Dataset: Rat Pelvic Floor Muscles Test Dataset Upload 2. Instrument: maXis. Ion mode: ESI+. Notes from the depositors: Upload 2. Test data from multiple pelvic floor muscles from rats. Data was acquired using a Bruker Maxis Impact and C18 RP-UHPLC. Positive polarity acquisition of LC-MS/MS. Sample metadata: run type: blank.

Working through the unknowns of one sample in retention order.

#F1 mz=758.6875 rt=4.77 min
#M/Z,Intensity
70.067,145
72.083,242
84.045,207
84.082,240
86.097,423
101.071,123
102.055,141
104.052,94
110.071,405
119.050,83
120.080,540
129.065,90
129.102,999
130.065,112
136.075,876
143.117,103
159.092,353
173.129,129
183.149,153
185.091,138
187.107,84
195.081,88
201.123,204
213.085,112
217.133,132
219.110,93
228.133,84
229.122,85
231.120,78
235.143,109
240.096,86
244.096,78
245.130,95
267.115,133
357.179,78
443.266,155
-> Small ions: 136.075 C8H10NO+, 129.102 C6H13N2O+, 120.080 C8H10N+.

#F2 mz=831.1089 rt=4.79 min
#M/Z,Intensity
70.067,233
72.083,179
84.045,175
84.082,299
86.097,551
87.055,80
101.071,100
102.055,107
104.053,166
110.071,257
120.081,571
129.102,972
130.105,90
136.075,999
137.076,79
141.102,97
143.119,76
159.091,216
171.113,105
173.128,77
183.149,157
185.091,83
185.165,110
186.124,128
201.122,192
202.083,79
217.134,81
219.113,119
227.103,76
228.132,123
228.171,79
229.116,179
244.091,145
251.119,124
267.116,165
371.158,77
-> Small ions: 129.102 C6H13N2O+, 120.081 C8H10N+, 110.071 C5H8N3+.

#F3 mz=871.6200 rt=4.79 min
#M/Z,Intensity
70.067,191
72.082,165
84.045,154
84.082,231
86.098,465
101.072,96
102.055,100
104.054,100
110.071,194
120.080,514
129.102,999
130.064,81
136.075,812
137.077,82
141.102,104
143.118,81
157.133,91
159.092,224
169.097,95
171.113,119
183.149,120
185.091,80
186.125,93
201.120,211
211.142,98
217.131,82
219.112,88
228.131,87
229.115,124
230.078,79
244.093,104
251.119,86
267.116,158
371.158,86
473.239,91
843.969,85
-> Small ions: 129.102 C6H13N2O+, 120.080 C8H10N+, 110.071 C5H8N3+.

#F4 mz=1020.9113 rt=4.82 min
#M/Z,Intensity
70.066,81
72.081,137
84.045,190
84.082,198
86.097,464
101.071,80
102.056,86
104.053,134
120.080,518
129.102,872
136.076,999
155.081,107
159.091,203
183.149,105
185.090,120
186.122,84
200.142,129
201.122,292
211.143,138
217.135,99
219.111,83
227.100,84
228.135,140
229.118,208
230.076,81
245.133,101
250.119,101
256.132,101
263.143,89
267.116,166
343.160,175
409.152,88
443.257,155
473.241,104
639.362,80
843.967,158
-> Small ions: 136.076 C8H10NO+, 129.102 C6H13N2O+, 120.080 C8H10N+.

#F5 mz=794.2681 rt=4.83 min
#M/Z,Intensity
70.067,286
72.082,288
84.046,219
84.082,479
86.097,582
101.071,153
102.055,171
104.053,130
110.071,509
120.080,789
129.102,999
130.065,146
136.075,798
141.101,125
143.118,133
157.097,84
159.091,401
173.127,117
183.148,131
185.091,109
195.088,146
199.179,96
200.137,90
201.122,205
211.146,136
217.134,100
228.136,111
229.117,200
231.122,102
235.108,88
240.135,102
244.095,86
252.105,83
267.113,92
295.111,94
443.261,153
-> Small ions: 136.075 C8H10NO+, 129.102 C6H13N2O+, 120.080 C8H10N+.

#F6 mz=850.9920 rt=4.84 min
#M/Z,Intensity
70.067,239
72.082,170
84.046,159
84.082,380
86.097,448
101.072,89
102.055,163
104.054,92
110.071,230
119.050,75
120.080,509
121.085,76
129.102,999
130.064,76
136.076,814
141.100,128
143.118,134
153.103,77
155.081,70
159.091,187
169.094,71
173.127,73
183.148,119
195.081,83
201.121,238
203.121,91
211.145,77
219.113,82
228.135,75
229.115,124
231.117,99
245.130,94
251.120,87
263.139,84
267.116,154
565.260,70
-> Small ions: 129.102 C6H13N2O+, 120.080 C8H10N+, 110.071 C5H8N3+.

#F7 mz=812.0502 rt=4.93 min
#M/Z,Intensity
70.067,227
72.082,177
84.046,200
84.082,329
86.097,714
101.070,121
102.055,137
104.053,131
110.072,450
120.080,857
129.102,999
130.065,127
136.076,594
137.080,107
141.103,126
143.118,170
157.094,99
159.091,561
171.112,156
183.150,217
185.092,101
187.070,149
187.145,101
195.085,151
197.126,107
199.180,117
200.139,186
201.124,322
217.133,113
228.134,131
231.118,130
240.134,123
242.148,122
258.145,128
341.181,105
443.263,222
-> Small ions: 143.118 C7H15N2O+, 136.076 C8H10NO+, 120.080 C8H10N+.

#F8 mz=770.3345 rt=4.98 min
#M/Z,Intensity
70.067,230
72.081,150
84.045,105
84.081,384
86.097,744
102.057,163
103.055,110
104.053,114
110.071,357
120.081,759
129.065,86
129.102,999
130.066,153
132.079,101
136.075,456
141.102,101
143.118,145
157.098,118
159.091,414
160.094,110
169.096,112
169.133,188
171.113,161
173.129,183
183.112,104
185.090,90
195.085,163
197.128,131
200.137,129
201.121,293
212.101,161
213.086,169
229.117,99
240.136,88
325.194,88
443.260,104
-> Small ions: 159.091 C10H11N2+, 136.075 C8H10NO+, 129.102 C6H13N2O+.

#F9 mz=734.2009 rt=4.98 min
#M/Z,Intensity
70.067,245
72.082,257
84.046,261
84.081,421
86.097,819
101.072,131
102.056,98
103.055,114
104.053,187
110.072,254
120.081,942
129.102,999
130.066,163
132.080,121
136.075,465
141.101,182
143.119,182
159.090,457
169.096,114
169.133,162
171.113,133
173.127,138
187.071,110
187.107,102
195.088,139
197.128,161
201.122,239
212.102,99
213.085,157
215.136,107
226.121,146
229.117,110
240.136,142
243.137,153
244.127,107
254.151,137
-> Small ions: 136.075 C8H10NO+, 129.102 C6H13N2O+, 120.081 C8H10N+.

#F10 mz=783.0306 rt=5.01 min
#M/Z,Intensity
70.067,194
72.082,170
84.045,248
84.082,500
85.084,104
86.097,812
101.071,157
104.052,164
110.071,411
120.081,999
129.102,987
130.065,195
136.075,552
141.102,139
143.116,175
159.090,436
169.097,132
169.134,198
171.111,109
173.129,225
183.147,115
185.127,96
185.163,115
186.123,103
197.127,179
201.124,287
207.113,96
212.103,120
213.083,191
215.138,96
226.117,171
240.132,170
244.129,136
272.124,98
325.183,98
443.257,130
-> Small ions: 136.075 C8H10NO+, 129.102 C6H13N2O+, 120.081 C8H10N+.

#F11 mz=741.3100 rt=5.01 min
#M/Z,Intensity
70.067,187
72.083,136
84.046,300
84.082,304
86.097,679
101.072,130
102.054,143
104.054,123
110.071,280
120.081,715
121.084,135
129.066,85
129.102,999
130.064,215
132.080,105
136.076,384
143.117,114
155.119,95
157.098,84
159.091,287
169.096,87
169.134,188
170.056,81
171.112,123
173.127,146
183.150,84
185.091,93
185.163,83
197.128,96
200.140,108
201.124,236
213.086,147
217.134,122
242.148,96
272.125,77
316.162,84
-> Small ions: 171.112 C8H15N2O2+, 129.102 C6H13N2O+, 110.071 C5H8N3+.

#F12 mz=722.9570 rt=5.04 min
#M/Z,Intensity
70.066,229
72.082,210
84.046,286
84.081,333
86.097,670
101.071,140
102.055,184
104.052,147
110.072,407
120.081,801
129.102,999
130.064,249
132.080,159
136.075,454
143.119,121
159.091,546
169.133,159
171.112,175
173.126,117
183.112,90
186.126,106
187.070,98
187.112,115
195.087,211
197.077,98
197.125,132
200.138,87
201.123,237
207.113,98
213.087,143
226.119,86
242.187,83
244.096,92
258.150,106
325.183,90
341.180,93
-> Small ions: 159.091 C10H11N2+, 129.102 C6H13N2O+, 120.081 C8H10N+.

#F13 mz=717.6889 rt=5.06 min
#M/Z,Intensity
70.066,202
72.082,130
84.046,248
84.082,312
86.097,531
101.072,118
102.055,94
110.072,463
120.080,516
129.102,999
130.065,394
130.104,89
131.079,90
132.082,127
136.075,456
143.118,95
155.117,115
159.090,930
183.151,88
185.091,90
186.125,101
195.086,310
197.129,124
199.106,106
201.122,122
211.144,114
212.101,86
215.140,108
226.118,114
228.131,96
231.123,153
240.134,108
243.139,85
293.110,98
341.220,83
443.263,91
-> Small ions: 130.065 C9H8N+, 129.102 C6H13N2O+, 120.080 C8H10N+.

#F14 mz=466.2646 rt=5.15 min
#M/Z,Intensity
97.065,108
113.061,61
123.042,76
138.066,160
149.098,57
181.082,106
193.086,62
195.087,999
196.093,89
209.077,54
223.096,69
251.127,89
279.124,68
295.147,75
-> Small ions: 138.066 C6H8N3O+, 97.065 C6H9O+.

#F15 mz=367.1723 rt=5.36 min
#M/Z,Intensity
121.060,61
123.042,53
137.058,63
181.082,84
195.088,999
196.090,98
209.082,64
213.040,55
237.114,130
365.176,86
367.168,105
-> Ion formula probably C17H28NaO7+. The call may need more than this one scan. Some main peaks are unassigned, so the spectrum may be mixed.

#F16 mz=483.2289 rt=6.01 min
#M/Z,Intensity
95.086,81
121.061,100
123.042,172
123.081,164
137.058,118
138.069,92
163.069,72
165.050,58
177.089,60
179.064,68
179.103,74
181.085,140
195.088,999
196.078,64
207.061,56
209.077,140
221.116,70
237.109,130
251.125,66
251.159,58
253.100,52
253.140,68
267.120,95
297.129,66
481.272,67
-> Small ions: 95.086 C7H11+.

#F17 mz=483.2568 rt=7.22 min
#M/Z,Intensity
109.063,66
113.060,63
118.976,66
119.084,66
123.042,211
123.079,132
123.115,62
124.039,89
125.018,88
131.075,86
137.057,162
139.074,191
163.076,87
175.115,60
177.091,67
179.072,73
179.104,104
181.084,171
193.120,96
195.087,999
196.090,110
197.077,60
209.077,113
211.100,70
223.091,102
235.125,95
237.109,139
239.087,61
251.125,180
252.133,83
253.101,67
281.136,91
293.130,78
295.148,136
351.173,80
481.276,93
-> Small ions: 124.039 C6H6NO2+, 113.060 C6H9O2+.

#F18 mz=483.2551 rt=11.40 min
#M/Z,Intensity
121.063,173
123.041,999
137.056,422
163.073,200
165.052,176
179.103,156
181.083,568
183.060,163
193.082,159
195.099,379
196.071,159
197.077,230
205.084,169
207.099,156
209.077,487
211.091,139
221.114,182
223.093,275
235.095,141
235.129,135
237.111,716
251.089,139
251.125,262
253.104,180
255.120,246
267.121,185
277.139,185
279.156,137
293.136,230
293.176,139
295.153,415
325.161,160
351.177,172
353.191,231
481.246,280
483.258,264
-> Not annotated.
